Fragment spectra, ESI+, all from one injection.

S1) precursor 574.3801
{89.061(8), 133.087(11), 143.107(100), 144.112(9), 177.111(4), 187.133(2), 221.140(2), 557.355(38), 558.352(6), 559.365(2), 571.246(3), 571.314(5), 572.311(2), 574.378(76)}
[M+NH4]+ of C26H52O12; best candidate, uncertain: CCCCCC(=O)OCCOCCOCCOCCOCCOCCOCCOCCOCCOCCO. Class: Fatty Acyls. Confidence 0.70. It comes off at 261 s.
Annotated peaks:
  133.087 = C6H13O3+
  143.107 = C8H15O2+
  557.355 = C26H53O12+ (NH3 lost)
  558.352 = C25H52NO12+ (CH4 lost)
  574.378 = C26H56NO12+ precursor
Candidates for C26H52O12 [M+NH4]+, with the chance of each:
  70% CCCCCC(=O)OCCOCCOCCOCCOCCOCCOCCOCCOCCOCCO
  4% CCC(C)(C)C(=O)OCCOCCOCCOCCOCCOCCOCCOCCOCCOCCO
  26% not listed

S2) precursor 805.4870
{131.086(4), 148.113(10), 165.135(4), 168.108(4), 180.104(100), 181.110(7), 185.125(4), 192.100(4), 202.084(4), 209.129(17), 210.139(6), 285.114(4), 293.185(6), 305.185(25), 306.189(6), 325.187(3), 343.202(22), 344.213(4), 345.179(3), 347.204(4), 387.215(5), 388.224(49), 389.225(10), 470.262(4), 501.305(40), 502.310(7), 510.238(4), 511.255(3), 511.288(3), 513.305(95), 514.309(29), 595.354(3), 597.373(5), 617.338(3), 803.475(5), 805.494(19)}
Ion formula probably C48H69O10+. This scan alone may not settle the call. It comes off at 262 s.

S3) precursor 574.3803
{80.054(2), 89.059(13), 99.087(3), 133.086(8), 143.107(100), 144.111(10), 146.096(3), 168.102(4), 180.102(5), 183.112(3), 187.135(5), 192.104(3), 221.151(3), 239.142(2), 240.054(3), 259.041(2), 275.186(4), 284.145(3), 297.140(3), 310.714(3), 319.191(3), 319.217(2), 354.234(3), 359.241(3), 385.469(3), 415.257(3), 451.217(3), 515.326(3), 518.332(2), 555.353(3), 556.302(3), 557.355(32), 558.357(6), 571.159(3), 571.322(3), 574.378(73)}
Ion C26H56NO12+, likely [M+NH4]+ of C26H52O12; structure open. This scan alone may not settle the call. Confidence 0.92. It comes off at 262 s.
Annotated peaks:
  89.059 = C4H9O2+
  133.086 = C6H13O3+
  143.107 = C8H15O2+
  180.102 = C10H14NO2+
  275.186 = C14H27O5+
  557.355 = C26H53O12+ (NH3 lost)
  574.378 = C26H56NO12+ precursor
Candidates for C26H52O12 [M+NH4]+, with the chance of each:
  39% CCCCCC(=O)OCCOCCOCCOCCOCCOCCOCCOCCOCCOCCO
  9% CCC(C)(C)C(=O)OCCOCCOCCOCCOCCOCCOCCOCCOCCOCCO
  52% not listed

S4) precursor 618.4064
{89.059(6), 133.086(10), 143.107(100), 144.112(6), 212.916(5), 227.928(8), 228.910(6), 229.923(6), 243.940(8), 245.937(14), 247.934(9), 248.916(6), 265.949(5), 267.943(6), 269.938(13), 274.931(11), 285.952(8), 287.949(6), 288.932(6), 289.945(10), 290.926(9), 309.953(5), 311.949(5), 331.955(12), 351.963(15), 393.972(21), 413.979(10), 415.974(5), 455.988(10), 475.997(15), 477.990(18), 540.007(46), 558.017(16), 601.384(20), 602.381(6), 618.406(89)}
Ion C28H60NO13+, likely [M+NH4]+ of C28H56O13; structure open. It comes off at 263 s.

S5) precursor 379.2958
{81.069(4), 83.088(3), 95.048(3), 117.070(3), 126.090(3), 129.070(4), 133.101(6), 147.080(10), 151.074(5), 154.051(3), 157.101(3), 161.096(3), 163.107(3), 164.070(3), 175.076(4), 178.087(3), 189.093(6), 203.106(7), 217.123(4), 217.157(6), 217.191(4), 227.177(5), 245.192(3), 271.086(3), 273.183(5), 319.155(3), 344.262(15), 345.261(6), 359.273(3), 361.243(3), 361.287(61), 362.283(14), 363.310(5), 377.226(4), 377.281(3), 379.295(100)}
Ion formula probably C22H39N2O3+. Confidence 0.83. It comes off at 263 s.
Annotated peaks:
  117.070 = C9H9+
  129.070 = C10H9+
  133.101 = C10H13+
  154.051 = C7H8NO3+
  157.101 = C12H13+
  161.096 = C11H13O+
  163.107 = C6H15N2O3+
  164.070 = C9H10NO2+
  175.076 = C11H11O2+
  178.087 = C10H12NO2+
  217.191 = C11H25N2O2+ (C11H14O lost)
  227.177 = C12H23N2O2+ (C10H16O lost)
  361.287 = C22H37N2O2+ (H2O lost)
  379.295 = C22H39N2O3+ precursor

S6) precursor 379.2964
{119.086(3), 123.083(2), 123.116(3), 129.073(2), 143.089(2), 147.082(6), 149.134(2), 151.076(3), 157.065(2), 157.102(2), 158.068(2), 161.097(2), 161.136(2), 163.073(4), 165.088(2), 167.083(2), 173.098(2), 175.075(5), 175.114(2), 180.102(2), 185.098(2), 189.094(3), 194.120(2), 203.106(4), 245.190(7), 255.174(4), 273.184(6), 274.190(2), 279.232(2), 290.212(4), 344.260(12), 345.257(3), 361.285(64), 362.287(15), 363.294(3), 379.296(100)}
Ion C22H39N2O3+, likely [M+H]+ of C22H38N2O3; structure open. Confidence 0.79. It comes off at 264 s.
Annotated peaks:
  119.086 = C9H11+
  147.082 = C10H11O+
  151.076 = C9H11O2+
  175.075 = C11H11O2+
  203.106 = C13H15O2+ (C9H24N2O lost)
  245.190 = C17H25O+ (C5H14N2O2 lost)
  290.212 = C18H28NO2+ (C4H11NO lost)
  344.260 = C22H34NO2+ (H2O + NH3 lost)
  361.285 = C22H37N2O2+ (H2O lost)
  379.296 = C22H39N2O3+ precursor

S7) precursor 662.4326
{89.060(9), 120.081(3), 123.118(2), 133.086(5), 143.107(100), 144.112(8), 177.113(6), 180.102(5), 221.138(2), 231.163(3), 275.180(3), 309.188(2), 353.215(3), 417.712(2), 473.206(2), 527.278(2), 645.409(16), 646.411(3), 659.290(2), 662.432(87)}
[M+NH4]+ of C30H60O14; best candidate, uncertain: CCCCCC(=O)OCCOCCOCCOCCOCCOCCOCCOCCOCCOCCOCCOCCO. Class: Fatty Acyls. Confidence 0.68. It comes off at 264 s.
Annotated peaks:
  89.060 = C4H9O2+
  133.086 = C6H13O3+
  143.107 = C8H15O2+
  177.113 = C8H17O4+
  180.102 = C10H14NO2+
  645.409 = C30H61O14+ (NH3 lost)
  662.432 = C30H64NO14+ precursor
Candidates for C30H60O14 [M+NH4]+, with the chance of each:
  68% CCCCCC(=O)OCCOCCOCCOCCOCCOCCOCCOCCOCCOCCOCCOCCO
  32% not listed

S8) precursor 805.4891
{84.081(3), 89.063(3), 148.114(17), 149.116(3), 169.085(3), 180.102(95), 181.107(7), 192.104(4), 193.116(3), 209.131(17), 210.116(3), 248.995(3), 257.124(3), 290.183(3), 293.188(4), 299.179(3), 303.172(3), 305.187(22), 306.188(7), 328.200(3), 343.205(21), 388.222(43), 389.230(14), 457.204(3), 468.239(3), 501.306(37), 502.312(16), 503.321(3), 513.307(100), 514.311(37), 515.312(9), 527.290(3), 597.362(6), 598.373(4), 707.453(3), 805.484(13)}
Ion formula probably C48H69O10+. This ion alone may not settle the call. It comes off at 264 s.

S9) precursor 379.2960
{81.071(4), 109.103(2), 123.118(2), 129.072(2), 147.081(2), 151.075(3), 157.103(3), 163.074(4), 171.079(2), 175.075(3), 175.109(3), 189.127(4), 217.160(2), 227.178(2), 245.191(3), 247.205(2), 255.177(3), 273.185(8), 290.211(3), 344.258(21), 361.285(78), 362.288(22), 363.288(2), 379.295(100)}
Ion C22H39N2O3+, likely [M+H]+ of C22H38N2O3; structure open. Confidence 0.79. It comes off at 265 s.
Annotated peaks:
  81.071 = C6H9+
  151.075 = C9H11O2+
  175.075 = C11H11O2+
  245.191 = C17H25O+ (C5H14N2O2 lost)
  344.258 = C22H34NO2+ (H2O + NH3 lost)
  361.285 = C22H37N2O2+ (H2O lost)
  379.295 = C22H39N2O3+ precursor

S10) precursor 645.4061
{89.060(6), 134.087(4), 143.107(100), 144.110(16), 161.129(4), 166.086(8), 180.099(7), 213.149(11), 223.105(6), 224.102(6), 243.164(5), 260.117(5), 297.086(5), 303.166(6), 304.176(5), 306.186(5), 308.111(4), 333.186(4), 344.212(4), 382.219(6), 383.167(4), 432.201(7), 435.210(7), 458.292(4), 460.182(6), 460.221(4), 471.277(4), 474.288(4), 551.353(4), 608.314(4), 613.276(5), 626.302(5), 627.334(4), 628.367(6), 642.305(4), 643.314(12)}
Composition C30H61O14+; not identified further. This scan alone may not settle the call. Confidence 0.95. It comes off at 265 s.
Annotated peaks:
  89.060 = C4H9O2+
  143.107 = C8H15O2+
  213.149 = C12H21O3+
  435.210 = C16H35O13+

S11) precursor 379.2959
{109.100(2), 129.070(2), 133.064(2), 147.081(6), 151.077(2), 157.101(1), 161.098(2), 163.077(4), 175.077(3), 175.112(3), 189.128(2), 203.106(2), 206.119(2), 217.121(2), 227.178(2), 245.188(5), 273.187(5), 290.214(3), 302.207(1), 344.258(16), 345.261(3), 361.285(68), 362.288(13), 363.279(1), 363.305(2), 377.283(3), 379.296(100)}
Ion formula probably C22H39N2O3+. This scan alone may not settle the call. Confidence 0.84. It comes off at 266 s.
Annotated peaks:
  147.081 = C10H11O+
  163.077 = C10H11O2+
  344.258 = C22H34NO2+ (H2O + NH3 lost)
  361.285 = C22H37N2O2+ (H2O lost)
  379.296 = C22H39N2O3+ precursor

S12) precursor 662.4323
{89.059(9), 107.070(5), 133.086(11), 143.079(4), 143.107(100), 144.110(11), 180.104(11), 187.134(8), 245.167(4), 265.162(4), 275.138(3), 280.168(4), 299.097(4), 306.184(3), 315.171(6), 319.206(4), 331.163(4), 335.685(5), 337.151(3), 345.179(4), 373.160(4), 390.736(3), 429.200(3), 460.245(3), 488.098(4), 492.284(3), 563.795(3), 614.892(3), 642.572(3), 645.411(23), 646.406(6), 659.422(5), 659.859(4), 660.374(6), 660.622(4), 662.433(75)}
Ion formula probably C30H64NO14+. Confidence 0.60. It comes off at 266 s.
Annotated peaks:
  107.070 = C4H11O3+
  133.086 = C6H13O3+
  143.107 = C8H15O2+
  187.134 = C10H19O3+
  299.097 = C10H19O10+
  646.406 = C29H60NO14+ (CH4 lost)
  662.433 = C30H64NO14+ precursor

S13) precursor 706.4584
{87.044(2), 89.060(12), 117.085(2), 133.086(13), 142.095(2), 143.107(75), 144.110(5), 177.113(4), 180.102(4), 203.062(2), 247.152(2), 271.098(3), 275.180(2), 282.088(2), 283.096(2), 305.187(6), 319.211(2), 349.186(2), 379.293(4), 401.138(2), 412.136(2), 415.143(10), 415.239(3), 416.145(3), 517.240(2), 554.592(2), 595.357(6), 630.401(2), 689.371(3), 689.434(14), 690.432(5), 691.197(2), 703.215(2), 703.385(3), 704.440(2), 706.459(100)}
Ion formula probably C32H68NO15+. Confidence 0.59. It comes off at 267 s.
Annotated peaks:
  89.060 = C4H9O2+
  133.086 = C6H13O3+
  143.107 = C8H15O2+
  177.113 = C8H17O4+
  180.102 = C10H14NO2+
  689.434 = C32H65O15+ (NH3 lost)
  690.432 = C31H64NO15+ (CH4 lost)
  706.459 = C32H68NO15+ precursor

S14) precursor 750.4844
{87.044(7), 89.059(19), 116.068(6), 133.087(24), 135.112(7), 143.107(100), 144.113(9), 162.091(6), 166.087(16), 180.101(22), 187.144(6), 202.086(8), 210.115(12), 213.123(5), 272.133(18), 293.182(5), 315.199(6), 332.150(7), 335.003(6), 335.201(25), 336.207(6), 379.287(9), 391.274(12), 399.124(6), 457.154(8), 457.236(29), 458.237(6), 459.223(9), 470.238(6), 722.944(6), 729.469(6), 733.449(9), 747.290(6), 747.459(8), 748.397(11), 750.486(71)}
Ion C34H72NO16+, likely [M+NH4]+ of C34H68O16; structure open. This scan alone may not settle the call. Confidence 0.83. It comes off at 267 s.
Annotated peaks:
  87.044 = C4H7O2+
  133.087 = C6H13O3+
  143.107 = C8H15O2+
  166.087 = C9H12NO2+
  202.086 = C12H12NO2+
  272.133 = C9H22NO8+
  332.150 = C18H22NO5+
  335.201 = C23H27O2+
  391.274 = C23H37NO4+•
  750.486 = C34H72NO16+ precursor
Candidates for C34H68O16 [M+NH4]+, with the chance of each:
  16% CCCCCC(=O)OCCOCCOCCOCCOCCOCCOCCOCCOCCOCCOCCOCCOCCOCCO (in silico)
  84% not listed

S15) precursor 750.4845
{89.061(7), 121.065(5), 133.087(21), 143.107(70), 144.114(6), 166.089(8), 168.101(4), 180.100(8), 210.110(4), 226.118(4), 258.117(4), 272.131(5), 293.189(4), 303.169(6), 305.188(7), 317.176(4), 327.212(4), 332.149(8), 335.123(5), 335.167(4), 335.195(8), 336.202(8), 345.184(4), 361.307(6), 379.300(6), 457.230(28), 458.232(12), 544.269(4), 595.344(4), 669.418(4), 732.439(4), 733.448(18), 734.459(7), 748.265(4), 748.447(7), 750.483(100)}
Ion C34H72NO16+, likely [M+NH4]+ of C34H68O16; structure open. This scan alone may not settle the call. Confidence 0.79. It comes off at 268 s.
Annotated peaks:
  89.061 = C4H9O2+
  121.065 = C8H9O+
  133.087 = C6H13O3+
  143.107 = C8H15O2+
  317.176 = C19H25O4+
  327.212 = C25H27+
  332.149 = C18H22NO5+
  336.202 = C15H30NO7+
  345.184 = C24H25O2+
  379.300 = C27H39O+
  750.483 = C34H72NO16+ precursor
Candidates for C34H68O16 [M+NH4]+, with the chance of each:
  14% CCCCCC(=O)OCCOCCOCCOCCOCCOCCOCCOCCOCCOCCOCCOCCOCCOCCO (in silico)
  86% not listed

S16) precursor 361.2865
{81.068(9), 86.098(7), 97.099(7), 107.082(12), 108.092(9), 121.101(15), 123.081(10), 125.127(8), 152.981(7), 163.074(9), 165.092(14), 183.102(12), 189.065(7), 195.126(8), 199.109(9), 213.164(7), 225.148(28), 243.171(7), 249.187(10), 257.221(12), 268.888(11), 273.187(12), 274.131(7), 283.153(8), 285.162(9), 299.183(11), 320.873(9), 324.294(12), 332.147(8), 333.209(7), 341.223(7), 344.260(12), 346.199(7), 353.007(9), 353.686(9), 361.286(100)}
Mass differences fit NH3 to 344.260. Fragments with one fitting formula: 165.092 C10H13O2+, 123.081 C8H11O+, 121.101 C9H13+. It comes off at 268 s.

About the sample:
Source: Homo sapiens
Instrument: maXis
Study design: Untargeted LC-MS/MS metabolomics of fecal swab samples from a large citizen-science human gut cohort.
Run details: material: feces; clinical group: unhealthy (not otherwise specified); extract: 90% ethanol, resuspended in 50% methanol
Data set: AmericanGut3K dataset
MassIVE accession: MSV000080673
